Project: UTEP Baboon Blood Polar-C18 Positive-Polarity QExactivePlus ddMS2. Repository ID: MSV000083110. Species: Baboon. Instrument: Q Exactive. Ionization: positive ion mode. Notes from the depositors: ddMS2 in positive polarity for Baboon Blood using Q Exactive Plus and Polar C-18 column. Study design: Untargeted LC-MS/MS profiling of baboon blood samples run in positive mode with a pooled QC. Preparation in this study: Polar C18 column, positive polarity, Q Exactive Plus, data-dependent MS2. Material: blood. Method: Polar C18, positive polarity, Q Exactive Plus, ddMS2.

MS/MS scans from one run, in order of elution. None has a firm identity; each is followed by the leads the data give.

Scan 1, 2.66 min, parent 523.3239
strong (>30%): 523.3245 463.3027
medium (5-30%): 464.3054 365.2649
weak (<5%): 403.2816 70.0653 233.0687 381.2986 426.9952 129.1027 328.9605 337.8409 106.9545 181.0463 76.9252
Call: Losses from the precursor: C2H4O2 to 463.3027. Low-mass fragments fit 129.1027 C6H13N2O+, 70.0653 C4H8N+.

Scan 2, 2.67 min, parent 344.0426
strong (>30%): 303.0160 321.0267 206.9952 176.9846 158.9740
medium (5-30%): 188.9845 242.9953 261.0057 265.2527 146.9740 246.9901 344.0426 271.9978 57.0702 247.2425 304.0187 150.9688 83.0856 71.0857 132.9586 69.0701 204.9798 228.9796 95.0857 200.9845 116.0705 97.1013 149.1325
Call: Low-mass fragments fit 116.0705 C5H10NO2+, 97.1013 C7H13+, 95.0857 C7H11+, 83.0856 C6H11+, 71.0857 C5H11+, 69.0701 C5H9+, 57.0702 C4H9+.

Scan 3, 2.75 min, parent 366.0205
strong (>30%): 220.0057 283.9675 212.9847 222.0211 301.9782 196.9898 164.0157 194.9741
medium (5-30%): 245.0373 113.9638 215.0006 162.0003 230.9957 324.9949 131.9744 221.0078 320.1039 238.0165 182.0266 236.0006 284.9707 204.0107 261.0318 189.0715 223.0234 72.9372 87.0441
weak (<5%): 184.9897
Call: Reads as iron adduct ion (FeC13H16N3O4S+).

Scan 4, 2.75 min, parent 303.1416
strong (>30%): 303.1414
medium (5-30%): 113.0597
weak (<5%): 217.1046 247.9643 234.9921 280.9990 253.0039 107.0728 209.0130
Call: Tentative formulas, best first: C18H23O2S+ (53% of fragment height); C12H24NaO7+ (53% of fragment height). Low-mass fragments fit 113.0597 C6H9O2+.

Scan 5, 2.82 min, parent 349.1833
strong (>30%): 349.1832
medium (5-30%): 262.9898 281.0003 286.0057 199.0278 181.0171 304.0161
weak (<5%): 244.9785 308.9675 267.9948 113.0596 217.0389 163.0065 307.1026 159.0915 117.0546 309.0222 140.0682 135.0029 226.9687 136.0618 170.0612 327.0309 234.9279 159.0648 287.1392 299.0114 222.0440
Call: Composition C14H30NaO8+; not identified further. Another ion of the same compound would help confirm this.

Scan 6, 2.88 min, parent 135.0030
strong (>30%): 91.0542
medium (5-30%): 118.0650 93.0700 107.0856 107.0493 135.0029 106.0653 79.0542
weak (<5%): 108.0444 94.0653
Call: Unknown.

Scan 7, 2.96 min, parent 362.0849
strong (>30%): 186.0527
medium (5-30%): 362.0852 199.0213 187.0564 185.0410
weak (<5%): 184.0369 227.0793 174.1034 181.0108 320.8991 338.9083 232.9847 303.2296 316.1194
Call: Likely formula C15H17NO8 ([M+Na]+, ion C15H17NNaO8+).
Structure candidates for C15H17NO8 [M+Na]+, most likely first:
  6-Hydroxy-5-methoxyindole glucuronide, COc1cc2cc[nH]c2cc1OC1OC(C(=O)O)C(O)C(O)C1O (7%)
  5-Hydroxy-6-methoxyindole glucuronide, COc1cc2[nH]ccc2cc1OC1OC(C(=O)O)C(O)C(O)C1O (3%)
  other (90%)
Peaks:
  184.0369 C9H7NNaO2+
  186.0527 C9H9NNaO2+
  199.0213 C6H8NaO6+
  362.0852 precursor

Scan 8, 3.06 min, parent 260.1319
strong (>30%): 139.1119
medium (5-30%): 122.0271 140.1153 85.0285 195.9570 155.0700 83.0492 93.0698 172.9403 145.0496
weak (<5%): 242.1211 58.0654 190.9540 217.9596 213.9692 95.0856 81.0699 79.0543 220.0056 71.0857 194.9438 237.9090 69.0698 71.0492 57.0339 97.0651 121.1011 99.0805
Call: Likely formula C12H21NO3S ([M+H]+, ion C12H22NO3S+).
Peaks:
  58.0654 C3H8N+
  79.0543 C6H7+
  81.0699 C6H9+
  83.0492 C5H7O+
  85.0285 C4H5O2+
  93.0698 C7H9+
  95.0856 C7H11+
  122.0271 C3H8NO2S+
  139.1119 C9H15O+
  155.0700 C8H11O3+
  242.1211 C12H20NO2S+ (H2O lost)
